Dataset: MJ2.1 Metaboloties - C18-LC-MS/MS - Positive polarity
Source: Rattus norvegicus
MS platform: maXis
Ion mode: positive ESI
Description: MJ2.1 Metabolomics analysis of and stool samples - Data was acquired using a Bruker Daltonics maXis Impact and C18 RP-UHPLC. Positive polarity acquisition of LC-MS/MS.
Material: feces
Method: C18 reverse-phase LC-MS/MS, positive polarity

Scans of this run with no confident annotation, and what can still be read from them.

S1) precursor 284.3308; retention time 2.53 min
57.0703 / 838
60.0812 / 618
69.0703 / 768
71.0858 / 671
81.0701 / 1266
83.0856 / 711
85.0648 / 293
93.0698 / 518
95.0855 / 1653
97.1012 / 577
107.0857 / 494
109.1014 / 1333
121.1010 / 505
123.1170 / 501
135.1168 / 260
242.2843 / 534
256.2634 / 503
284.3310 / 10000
Ion formula C19H42N+; adduct and structure open.

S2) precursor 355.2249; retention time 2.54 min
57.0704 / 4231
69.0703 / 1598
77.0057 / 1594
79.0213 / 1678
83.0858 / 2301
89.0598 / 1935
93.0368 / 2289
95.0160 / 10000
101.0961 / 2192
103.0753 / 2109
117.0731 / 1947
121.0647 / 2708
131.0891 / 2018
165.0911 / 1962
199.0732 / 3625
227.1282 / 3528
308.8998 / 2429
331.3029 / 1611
Ion formula probably C23H31O3+. The call may need more than this one scan. Some main peaks are unassigned, so the spectrum may be mixed.

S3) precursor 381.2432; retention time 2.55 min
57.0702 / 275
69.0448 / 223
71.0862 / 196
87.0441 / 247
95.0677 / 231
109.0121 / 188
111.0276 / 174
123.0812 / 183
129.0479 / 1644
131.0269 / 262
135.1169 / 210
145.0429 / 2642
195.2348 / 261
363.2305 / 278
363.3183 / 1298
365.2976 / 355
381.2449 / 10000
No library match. No formula scored well. Small ions: 135.1169 C10H15+, 123.0812 C8H11O+, 87.0441 C4H7O2+, 71.0862 C5H11+, 69.0448 C3H5N2+, 57.0702 C4H9+.

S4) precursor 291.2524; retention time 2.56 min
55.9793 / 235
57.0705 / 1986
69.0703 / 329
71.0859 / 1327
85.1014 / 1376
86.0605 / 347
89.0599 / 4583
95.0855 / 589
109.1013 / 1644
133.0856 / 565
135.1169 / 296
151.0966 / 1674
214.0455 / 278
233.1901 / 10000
C16H35O4+; most likely C16H34O4 as [M+H]+. No structure assigned. Class: Organooxygen compounds. Estimated probability 0.81.
Structure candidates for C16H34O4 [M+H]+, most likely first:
2-[2-(2-decoxyethoxy)ethoxy]ethanol, CCCCCCCCCCOCCOCCOCCO 44%
2-[2-[2-(7-methylnonoxy)ethoxy]ethoxy]ethanol, CCC(C)CCCCCCOCCOCCOCCO 3%
2-[2-[2-(3-methylnonoxy)ethoxy]ethoxy]ethanol, CCCCCCC(C)CCOCCOCCOCCO 3%
none of these 50%
Annotated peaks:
57.0705 = C4H9+
71.0859 = C5H11+
85.1014 = C6H13+
95.0855 = C7H11+ (loss of C9H24O4)
109.1013 = C8H13+ (loss of C8H22O4)
151.0966 = C6H15O4+ (loss of C10H20)

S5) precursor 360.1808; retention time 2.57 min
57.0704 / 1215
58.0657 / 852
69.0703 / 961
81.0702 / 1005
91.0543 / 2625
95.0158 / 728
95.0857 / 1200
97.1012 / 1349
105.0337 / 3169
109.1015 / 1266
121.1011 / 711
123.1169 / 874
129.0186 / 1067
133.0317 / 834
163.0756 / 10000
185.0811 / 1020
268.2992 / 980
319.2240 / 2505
[M+NH4]+ of C20H22O5; best candidate, uncertain: Di(propylene glycol) dibenzoate, CC(COCC(C)OC(=O)c1ccccc1)OC(=O)c1ccccc1. Estimated probability 0.52.
Structure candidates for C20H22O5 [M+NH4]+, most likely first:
Di(propylene glycol) dibenzoate, CC(COCC(C)OC(=O)c1ccccc1)OC(=O)c1ccccc1 52%
2-(2-benzoyloxypropoxy)propyl benzoate, CC(COC(=O)c1ccccc1)OCC(C)OC(=O)c1ccccc1 16%
2-(1-benzoyloxypropan-2-yloxy)propyl benzoate, CC(COC(=O)c1ccccc1)OC(C)COC(=O)c1ccccc1 6%
3-(3-benzoyloxypropoxy)propyl benzoate, O=C(OCCCOCCCOC(=O)c1ccccc1)c1ccccc1 4%
3-(2-benzoyloxypropoxy)propyl benzoate, CC(COCCCOC(=O)c1ccccc1)OC(=O)c1ccccc1 4%
none of these 18%
Annotated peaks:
57.0704 = C4H9+
69.0703 = C5H9+
81.0702 = C6H9+
91.0543 = C7H7+
95.0857 = C7H11+
97.1012 = C7H13+
105.0337 = C7H5O+
109.1015 = C8H13+
121.1011 = C9H13+
123.1169 = C9H15+
129.0186 = C5H5O4+
163.0756 = C10H11O2+ (loss of C10H15NO3)
185.0811 = C9H13O4+ (loss of C11H13NO)

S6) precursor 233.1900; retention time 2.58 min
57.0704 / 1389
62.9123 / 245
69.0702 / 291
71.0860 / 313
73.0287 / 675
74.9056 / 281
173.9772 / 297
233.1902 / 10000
Ion formula probably C16H25O+. Estimated probability 0.81.
Annotated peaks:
57.0704 = C4H9+ (loss of C12H16O)
69.0702 = C5H9+ (loss of C11H16O)
71.0860 = C5H11+ (loss of C11H14O)
233.1902 = C16H25O+ (precursor)

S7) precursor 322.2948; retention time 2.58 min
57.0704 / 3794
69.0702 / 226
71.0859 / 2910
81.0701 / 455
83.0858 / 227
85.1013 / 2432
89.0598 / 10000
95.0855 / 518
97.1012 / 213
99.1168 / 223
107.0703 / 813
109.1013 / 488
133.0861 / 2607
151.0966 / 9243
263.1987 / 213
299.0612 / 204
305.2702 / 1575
[M+NH4]+ of C17H36O4; probably 2-[2-(2-undecoxyethoxy)ethoxy]ethanol, CCCCCCCCCCCOCCOCCOCCO or a near isomer. Class: Organooxygen compounds. Estimated probability 0.72.
Structure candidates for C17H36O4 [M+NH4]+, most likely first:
2-[2-(2-undecoxyethoxy)ethoxy]ethanol, CCCCCCCCCCCOCCOCCOCCO 72%
none of these 28%
Annotated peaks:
57.0704 = C4H9+
71.0859 = C5H11+
81.0701 = C6H9+
85.1013 = C6H13+
95.0855 = C7H11+
107.0703 = C4H11O3+
109.1013 = C8H13+
151.0966 = C6H15O4+ (loss of C11H25N)
305.2702 = C17H37O4+ (loss of NH3)

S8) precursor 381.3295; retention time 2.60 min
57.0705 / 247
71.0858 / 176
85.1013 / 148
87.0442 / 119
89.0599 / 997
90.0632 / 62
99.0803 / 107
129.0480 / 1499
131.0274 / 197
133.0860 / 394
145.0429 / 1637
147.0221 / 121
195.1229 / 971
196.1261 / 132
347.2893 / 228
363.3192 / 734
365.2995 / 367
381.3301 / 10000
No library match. No formula scored well. Losses from the precursor: H2O to 363.3192. Small ions: 133.0860 C6H13O3+, 89.0599 C4H9O2+, 87.0442 C4H7O2+, 85.1013 C6H13+, 71.0858 C5H11+, 57.0705 C4H9+. Often a marker: 133.0860 (polyethylene glycol unit), 89.0599 (polyethylene glycol unit); isomers are possible.

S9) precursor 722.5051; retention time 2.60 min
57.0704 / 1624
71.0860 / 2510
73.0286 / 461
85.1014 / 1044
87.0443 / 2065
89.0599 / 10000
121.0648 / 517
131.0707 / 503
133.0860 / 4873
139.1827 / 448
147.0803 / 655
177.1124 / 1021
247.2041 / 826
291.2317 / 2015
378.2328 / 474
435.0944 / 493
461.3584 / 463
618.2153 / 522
[M+NH4]+ of C37H68O12; a weak lead is CCCCCCCCCc1ccc(OCCOCCOCCOCCOCCOCCOCCOCCOCCOCCOCCO)cc1 or something close to it. Class: Phenol ethers. Estimated probability 0.52.
Structure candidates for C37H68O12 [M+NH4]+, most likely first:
CCCCCCCCCc1ccc(OCCOCCOCCOCCOCCOCCOCCOCCOCCOCCOCCO)cc1 20%
CCCCCCC(C)(C)c1ccc(OCCOCCOCCOCCOCCOCCOCCOCCOCCOCCOCCO)cc1 11%
CCC(C)CCC(CC)c1ccc(OCCOCCOCCOCCOCCOCCOCCOCCOCCOCCOCCO)cc1 6%
none of these 63%
Annotated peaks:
57.0704 = C4H9+
71.0860 = C5H11+
73.0286 = C3H5O2+
85.1014 = C6H13+
87.0443 = C4H7O2+
89.0599 = C4H9O2+
121.0648 = C8H9O+
131.0707 = C6H11O3+
133.0860 = C6H13O3+
147.0803 = C10H11O+
177.1124 = C8H17O4+
291.2317 = C19H31O2+

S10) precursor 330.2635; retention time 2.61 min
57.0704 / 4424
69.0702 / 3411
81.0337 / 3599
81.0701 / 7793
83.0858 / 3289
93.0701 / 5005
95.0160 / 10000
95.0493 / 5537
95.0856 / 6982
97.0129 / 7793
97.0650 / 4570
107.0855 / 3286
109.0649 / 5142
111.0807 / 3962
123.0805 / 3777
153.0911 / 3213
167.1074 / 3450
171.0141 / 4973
Ion formula probably C18H36NO4+. Estimated probability 0.68.
Annotated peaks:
57.0704 = C4H9+
69.0702 = C5H9+
81.0337 = C5H5O+
81.0701 = C6H9+
83.0858 = C6H11+
93.0701 = C7H9+
95.0493 = C6H7O+
95.0856 = C7H11+
97.0650 = C6H9O+
107.0855 = C8H11+
109.0649 = C7H9O+
111.0807 = C7H11O+
123.0805 = C8H11O+
153.0911 = C9H13O2+ (loss of C9H23NO2)
167.1074 = C10H15O2+ (loss of C8H21NO2)

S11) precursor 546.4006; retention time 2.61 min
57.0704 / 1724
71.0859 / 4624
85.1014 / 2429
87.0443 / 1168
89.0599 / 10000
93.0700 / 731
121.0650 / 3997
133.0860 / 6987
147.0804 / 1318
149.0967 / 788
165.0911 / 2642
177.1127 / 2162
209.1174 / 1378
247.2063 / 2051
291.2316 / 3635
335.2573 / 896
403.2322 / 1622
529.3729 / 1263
[M+NH4]+ of C29H52O8; a weak lead is CCCCCCCCCc1ccc(OCCOCCOCCOCCOCCOCCOCCO)cc1 or something close to it. Class: Benzene and substituted derivatives. Estimated probability 0.52.
Structure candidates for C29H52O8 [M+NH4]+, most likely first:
CCCCCCCCCc1ccc(OCCOCCOCCOCCOCCOCCOCCO)cc1 22%
CCCCCCC(C)(C)c1ccc(OCCOCCOCCOCCOCCOCCOCCO)cc1 18%
none of these 60%
Annotated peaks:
57.0704 = C4H9+
71.0859 = C5H11+
85.1014 = C6H13+
87.0443 = C4H7O2+
93.0700 = C7H9+
121.0650 = C8H9O+
147.0804 = C10H11O+
149.0967 = C10H13O+
165.0911 = C10H13O2+
209.1174 = C12H17O3+
247.2063 = C17H27O+
291.2316 = C19H31O2+
403.2322 = C20H35O8+ (loss of C9H21N)
529.3729 = C29H53O8+ (loss of NH3)

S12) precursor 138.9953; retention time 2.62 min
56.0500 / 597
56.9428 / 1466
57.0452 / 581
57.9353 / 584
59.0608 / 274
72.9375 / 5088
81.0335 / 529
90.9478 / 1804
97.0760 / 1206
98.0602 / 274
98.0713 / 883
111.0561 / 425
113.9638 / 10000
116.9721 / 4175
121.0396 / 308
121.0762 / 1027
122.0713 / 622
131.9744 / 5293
Likely inorganic or metal-containing ion. Estimated probability 0.80.

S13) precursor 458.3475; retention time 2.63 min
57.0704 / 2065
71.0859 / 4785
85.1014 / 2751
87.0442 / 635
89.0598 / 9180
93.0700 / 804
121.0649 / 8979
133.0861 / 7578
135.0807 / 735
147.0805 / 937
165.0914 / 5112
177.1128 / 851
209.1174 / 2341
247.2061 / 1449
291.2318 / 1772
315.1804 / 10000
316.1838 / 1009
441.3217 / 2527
[M+NH4]+ of C25H44O6; a weak lead is CCCCCCCCCc1ccc(OCCOCCOCCOCCOCCO)cc1 or something close to it. Estimated probability 0.51.
Structure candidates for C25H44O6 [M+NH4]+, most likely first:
CCCCCCC(C)(C)c1ccc(OCCOCCOCCOCCOCCO)cc1 28%
CCCCCCCCCc1ccc(OCCOCCOCCOCCOCCO)cc1 14%
none of these 58%
Annotated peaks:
57.0704 = C4H9+
71.0859 = C5H11+
85.1014 = C6H13+
87.0442 = C4H7O2+
93.0700 = C7H9+
121.0649 = C8H9O+
135.0807 = C9H11O+
147.0805 = C10H11O+
165.0914 = C10H13O2+
209.1174 = C12H17O3+
247.2061 = C17H27O+
315.1804 = C16H27O6+ (loss of C9H21N)
441.3217 = C25H45O6+ (loss of NH3)

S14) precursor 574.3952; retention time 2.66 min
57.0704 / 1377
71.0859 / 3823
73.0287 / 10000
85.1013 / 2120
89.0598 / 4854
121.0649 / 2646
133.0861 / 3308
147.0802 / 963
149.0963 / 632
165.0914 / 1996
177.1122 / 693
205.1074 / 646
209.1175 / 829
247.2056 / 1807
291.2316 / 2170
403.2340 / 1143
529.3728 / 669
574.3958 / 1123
[M+NH4]+ of C30H52O9; a weak lead is CCCCCCCCCc1ccc(OCCOCCOCCOCCOCCOCCOCCC(=O)O)cc1 or something close to it. Estimated probability 0.52.
Structure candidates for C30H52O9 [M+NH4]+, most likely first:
CCCCCCCCCc1ccc(OCCOCCOCCOCCOCCOCCOCCC(=O)O)cc1 21%
CCCCCCCCCc1ccc(OCCOCCOCCOCCOCCOCCOCCOC=O)cc1 (in silico) 5%
none of these 74%
Annotated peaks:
57.0704 = C4H9+
71.0859 = C5H11+
73.0287 = C3H5O2+
85.1013 = C6H13+
89.0598 = C4H9O2+
121.0649 = C8H9O+
133.0861 = C6H13O3+
147.0802 = C10H11O+
149.0963 = C10H13O+
165.0914 = C10H13O2+
177.1122 = C8H17O4+
205.1074 = C9H17O5+
209.1175 = C12H17O3+
247.2056 = C17H27O+
291.2316 = C19H31O2+
403.2340 = C20H35O8+ (loss of C10H21NO)
529.3728 = C29H53O8+ (loss of CH3NO)
574.3958 = C30H56NO9+ (precursor)

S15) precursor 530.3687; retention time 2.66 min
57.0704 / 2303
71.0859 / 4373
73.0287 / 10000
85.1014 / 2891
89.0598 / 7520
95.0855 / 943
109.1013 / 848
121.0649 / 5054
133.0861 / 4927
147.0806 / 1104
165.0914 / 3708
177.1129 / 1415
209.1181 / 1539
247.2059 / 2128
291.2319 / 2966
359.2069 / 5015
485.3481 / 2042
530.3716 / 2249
[M+NH4]+ of C28H48O8; a weak lead is CCCCCCCCc1ccc(OCCOCCOCCOCCOCCOCCOCC=O)cc1 or something close to it. Estimated probability 0.51.
Annotated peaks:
57.0704 = C4H9+
71.0859 = C5H11+
73.0287 = C3H5O2+
85.1014 = C6H13+
95.0855 = C7H11+
109.1013 = C8H13+
121.0649 = C8H9O+
147.0806 = C10H11O+
165.0914 = C10H13O2+
209.1181 = C12H17O3+
247.2059 = C17H27O+
291.2319 = C19H31O2+
359.2069 = C18H31O7+ (loss of C10H21NO)
485.3481 = C27H49O7+ (loss of CH3NO)
530.3716 = C28H52NO8+ (precursor)

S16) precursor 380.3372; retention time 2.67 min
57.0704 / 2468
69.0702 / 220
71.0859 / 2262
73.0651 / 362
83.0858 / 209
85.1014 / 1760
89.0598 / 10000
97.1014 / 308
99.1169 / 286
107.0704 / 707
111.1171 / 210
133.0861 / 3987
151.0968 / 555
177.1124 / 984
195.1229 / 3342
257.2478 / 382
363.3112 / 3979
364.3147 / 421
[M+NH4]+ of C20H42O5; probably 3,6,9,12-Tetraoxatetracosan-1-ol, CCCCCCCCCCCCOCCOCCOCCOCCO or a near isomer. Class: Organooxygen compounds. Estimated probability 0.81.
Structure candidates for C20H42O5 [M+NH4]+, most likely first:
3,6,9,12-Tetraoxatetracosan-1-ol, CCCCCCCCCCCCOCCOCCOCCOCCO 81%
2-[2-[2-[2-(3-methylundecoxy)ethoxy]ethoxy]ethoxy]ethanol, CCCCCCCCC(C)CCOCCOCCOCCOCCO 6%
none of these 13%
Annotated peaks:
57.0704 = C4H9+
71.0859 = C5H11+
85.1014 = C6H13+
107.0704 = C4H11O3+
151.0968 = C6H15O4+
195.1229 = C8H19O5+ (loss of C12H27N)
363.3112 = C20H43O5+ (loss of NH3)

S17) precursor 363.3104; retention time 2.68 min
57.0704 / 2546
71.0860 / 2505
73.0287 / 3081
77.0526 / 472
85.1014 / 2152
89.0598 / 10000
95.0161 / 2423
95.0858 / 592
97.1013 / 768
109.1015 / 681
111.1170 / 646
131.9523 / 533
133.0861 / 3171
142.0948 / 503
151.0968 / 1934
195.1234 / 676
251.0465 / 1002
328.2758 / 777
[M+H]+ of C20H42O5; probably 3,6,9,12-Tetraoxatetracosan-1-ol, CCCCCCCCCCCCOCCOCCOCCOCCO or a near isomer. Class: Organooxygen compounds. Estimated probability 0.85.
Structure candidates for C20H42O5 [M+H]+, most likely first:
3,6,9,12-Tetraoxatetracosan-1-ol, CCCCCCCCCCCCOCCOCCOCCOCCO 85%
none of these 15%
Annotated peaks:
57.0704 = C4H9+
71.0860 = C5H11+
73.0287 = C3H5O2+
85.1014 = C6H13+
95.0858 = C7H11+
97.1013 = C7H13+
109.1015 = C8H13+
111.1170 = C8H15+
151.0968 = C6H15O4+
195.1234 = C8H19O5+ (loss of C12H24)

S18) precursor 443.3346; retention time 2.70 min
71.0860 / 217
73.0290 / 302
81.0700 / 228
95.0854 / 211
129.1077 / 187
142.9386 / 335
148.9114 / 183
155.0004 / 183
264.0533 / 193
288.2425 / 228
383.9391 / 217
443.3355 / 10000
Ion formula C23H48NaO6+; adduct and structure open. Another ion of the same compound would help confirm this.

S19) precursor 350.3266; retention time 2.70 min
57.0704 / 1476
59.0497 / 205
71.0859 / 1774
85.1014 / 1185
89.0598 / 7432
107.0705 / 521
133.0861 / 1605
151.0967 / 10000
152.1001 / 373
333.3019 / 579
[M+NH4]+ of C19H40O4; a weak lead is 2-[2-(2-tridecoxyethoxy)ethoxy]ethanol, CCCCCCCCCCCCCOCCOCCOCCO or something close to it. Class: Organooxygen compounds. Estimated probability 0.59.
Structure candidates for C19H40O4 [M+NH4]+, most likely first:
2-[2-(2-tridecoxyethoxy)ethoxy]ethanol, CCCCCCCCCCCCCOCCOCCOCCO 59%
2-[2-[2-(11-methyldodecoxy)ethoxy]ethoxy]ethanol, CC(C)CCCCCCCCCCOCCOCCOCCO 7%
none of these 34%
Annotated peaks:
57.0704 = C4H9+
71.0859 = C5H11+
85.1014 = C6H13+
107.0705 = C4H11O3+
151.0967 = C6H15O4+ (loss of C13H29N)

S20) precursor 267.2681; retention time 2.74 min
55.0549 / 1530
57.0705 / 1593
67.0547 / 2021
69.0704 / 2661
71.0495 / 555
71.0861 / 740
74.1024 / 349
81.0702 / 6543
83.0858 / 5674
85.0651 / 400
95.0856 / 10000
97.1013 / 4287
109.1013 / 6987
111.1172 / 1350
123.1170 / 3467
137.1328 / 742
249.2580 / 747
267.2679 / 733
Tentatively the lipid FOH 18:2 (C18H34O, [M+H]+). Estimated probability 0.53.
Annotated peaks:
55.0549 = C4H7+
57.0705 = C4H9+
67.0547 = C5H7+
69.0704 = C5H9+ (loss of C13H26O)
71.0495 = C4H7O+ (loss of C14H28)
71.0861 = C5H11+ (loss of C13H24O)
81.0702 = C6H9+ (loss of C12H26O)
83.0858 = C6H11+ (loss of C12H24O)
95.0856 = C7H11+ (loss of C11H24O)
97.1013 = C7H13+ (loss of C11H22O)
109.1013 = C8H13+ (loss of C10H22O)
111.1172 = C8H15+ (loss of C10H20O)
123.1170 = C9H15+ (loss of C9H20O)
137.1328 = C10H17+ (loss of C8H18O)
249.2580 = C18H33+ (loss of H2O)
267.2679 = C18H35O+ (precursor)

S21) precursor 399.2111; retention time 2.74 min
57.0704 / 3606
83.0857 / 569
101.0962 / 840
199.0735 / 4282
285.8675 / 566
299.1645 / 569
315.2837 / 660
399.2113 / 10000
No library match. No formula scored well. Small ions: 101.0962 C6H13O+, 83.0857 C6H11+, 57.0704 C4H9+.

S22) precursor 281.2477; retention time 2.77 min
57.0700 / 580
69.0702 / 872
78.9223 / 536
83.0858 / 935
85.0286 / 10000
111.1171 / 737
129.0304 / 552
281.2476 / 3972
Ion formula probably C18H33O2+. Estimated probability 0.75.
Annotated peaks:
57.0700 = C4H9+
69.0702 = C5H9+
83.0858 = C6H11+ (loss of C12H22O2)
85.0286 = C4H5O2+ (loss of C14H28)
111.1171 = C8H15+ (loss of C10H18O2)
281.2476 = C18H33O2+ (precursor)

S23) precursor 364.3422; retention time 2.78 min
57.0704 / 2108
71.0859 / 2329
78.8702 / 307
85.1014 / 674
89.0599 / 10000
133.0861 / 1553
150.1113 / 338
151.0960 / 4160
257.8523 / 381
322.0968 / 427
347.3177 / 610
[M+NH4]+ of C20H42O4; probably 2-[2-(2-tetradecoxyethoxy)ethoxy]ethanol, CCCCCCCCCCCCCCOCCOCCOCCO or a near isomer. Class: Organooxygen compounds. Estimated probability 0.70.
Structure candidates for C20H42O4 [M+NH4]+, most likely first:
2-[2-(2-tetradecoxyethoxy)ethoxy]ethanol, CCCCCCCCCCCCCCOCCOCCOCCO 70%
none of these 30%
Annotated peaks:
57.0704 = C4H9+
71.0859 = C5H11+
85.1014 = C6H13+
151.0960 = C6H15O4+

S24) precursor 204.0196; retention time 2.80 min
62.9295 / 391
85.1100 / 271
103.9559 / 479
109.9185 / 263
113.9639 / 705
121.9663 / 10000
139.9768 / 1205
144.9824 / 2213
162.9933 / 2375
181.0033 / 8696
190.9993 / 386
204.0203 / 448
Likely metal adduct ion. Estimated probability 0.71.

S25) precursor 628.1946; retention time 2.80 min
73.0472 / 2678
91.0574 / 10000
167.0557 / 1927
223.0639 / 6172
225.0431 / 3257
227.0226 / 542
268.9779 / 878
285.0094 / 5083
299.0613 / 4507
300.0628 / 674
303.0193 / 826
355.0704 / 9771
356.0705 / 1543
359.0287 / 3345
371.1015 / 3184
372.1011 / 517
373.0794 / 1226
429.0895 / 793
Likely siloxane background ion. Estimated probability 0.95.
